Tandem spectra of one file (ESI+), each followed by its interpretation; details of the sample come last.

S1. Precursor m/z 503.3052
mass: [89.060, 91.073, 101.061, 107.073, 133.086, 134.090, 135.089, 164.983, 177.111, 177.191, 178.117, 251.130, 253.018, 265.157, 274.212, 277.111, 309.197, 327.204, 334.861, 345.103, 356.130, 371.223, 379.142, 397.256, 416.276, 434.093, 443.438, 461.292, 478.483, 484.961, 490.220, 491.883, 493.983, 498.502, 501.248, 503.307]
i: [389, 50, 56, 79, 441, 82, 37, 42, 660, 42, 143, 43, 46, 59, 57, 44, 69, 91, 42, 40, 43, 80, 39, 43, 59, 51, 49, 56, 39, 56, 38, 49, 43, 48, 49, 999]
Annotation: [M+H]+ of C22H46O12, probably undecaethylene glycol, OCCOCCOCCOCCOCCOCCOCCOCCOCCOCCOCCO. Class: Organooxygen compounds. (p = 0.85). It comes off at 2.8 min.
Peaks: m/z 89.060 C4H9O2+ from *CCOCCO | m/z 101.061 C5H9O2+ | m/z 133.086 C6H13O3+ from *CCOCCOCCO | m/z 177.111 C8H17O4+ from *CCOCCOCCOCCO | m/z 251.130 C14H19O4+ | m/z 265.157 C19H21O+ | m/z 327.204 C14H31O8+ from *OCCOCCOCCOCCOCCOCCOCCO | m/z 503.307 C22H47O12+ precursor
Ranked candidates for C22H46O12 [M+H]+: undecaethylene glycol, OCCOCCOCCOCCOCCOCCOCCOCCOCCOCCOCCO, p=0.85 | not listed, p=0.15

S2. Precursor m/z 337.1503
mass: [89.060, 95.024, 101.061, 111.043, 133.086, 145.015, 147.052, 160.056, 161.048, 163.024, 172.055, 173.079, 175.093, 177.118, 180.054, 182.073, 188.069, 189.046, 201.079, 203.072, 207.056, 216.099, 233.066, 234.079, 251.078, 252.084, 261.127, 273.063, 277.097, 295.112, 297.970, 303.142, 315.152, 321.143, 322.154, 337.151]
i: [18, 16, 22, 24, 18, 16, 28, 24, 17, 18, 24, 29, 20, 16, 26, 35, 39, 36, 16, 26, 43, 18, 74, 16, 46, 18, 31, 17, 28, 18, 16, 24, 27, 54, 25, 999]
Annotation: By mass alone: 101.061 C5H9O2+, 89.060 C4H9O2+. It comes off at 2.7 min.

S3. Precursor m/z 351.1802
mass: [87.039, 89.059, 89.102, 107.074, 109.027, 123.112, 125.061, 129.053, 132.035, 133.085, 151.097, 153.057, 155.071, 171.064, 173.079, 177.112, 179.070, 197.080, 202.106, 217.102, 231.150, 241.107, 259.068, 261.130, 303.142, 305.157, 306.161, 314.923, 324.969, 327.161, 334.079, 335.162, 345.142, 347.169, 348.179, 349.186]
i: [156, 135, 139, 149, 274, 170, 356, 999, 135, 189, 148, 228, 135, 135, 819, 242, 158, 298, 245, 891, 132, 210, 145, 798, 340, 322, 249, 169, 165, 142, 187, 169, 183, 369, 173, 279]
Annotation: Mass differences fit CH3NO to 306.161. By mass alone: 89.059 C4H9O2+. It comes off at 2.8 min.

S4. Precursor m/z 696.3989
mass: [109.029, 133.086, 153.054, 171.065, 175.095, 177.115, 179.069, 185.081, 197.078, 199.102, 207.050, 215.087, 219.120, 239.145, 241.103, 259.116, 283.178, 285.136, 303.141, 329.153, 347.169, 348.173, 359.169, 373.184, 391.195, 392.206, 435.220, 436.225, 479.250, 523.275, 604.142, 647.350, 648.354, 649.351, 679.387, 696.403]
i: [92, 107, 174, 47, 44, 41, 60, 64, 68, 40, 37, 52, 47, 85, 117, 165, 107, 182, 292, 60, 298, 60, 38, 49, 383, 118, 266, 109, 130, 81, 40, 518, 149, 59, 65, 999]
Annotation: Unassigned. It comes off at 2.8 min.

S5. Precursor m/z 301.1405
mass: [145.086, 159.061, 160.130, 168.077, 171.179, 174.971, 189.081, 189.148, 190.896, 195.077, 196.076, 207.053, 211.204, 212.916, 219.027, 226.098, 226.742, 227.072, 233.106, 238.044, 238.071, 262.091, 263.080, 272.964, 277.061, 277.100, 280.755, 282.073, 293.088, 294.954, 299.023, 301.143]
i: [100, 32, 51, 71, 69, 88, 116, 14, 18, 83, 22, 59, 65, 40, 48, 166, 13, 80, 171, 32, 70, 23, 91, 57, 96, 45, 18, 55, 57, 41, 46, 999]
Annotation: Ion formula probably C16H22NaO4+. This ion alone may not settle the call. It comes off at 2.6 min.

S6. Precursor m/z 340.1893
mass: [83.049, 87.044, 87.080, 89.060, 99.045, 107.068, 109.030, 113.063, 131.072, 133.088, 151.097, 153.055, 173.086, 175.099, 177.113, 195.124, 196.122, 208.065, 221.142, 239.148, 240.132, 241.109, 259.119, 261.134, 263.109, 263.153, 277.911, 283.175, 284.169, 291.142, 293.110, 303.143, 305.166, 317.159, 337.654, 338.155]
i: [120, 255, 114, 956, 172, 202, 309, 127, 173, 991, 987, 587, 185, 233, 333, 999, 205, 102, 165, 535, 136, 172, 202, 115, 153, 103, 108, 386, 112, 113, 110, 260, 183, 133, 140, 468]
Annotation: By mass alone: 89.060 C4H9O2+, 87.044 C4H7O2+. It comes off at 2.8 min.

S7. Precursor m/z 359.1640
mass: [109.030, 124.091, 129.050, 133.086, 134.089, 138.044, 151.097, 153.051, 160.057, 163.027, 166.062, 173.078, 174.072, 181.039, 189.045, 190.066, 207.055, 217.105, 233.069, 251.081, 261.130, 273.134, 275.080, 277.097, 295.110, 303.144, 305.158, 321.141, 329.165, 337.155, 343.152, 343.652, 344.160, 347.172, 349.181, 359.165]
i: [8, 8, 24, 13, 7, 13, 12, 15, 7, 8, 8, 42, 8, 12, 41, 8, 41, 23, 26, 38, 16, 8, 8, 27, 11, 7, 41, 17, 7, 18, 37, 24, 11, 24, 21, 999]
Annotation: Unknown. It comes off at 2.8 min.

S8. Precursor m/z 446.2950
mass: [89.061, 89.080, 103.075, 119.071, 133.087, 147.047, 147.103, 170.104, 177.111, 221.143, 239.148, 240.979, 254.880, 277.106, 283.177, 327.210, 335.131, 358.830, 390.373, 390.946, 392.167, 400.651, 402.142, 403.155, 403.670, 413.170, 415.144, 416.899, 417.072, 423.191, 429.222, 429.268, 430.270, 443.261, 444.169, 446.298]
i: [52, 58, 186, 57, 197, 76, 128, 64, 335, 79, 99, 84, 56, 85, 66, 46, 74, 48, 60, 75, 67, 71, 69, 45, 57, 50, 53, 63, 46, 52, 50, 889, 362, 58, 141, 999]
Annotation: Ion formula C19H44NO10+; adduct and structure open. This scan alone may not settle the call. (p = 0.95). It comes off at 2.9 min.
Peaks: m/z 89.061 C4H9O2+ | m/z 103.075 C5H11O2+ | m/z 119.071 C5H11O3+ | m/z 133.087 C6H13O3+ | m/z 147.103 C7H15O3+ | m/z 177.111 C8H17O4+ | m/z 239.148 C10H23O6+ | m/z 283.177 C12H27O7+ (loss of C7H17NO3) | m/z 429.268 C19H41O10+ (loss of NH3) | m/z 446.298 C19H44NO10+ precursor

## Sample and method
Sample origin: Homo sapiens
MS platform: maXis
Method: C18 reverse phase, ESI positive, maXis
Clinical group: healthy
Extract: ethanol-water 1:1
Material: facial skin swab
Title: Shiseido skin samples
Accession: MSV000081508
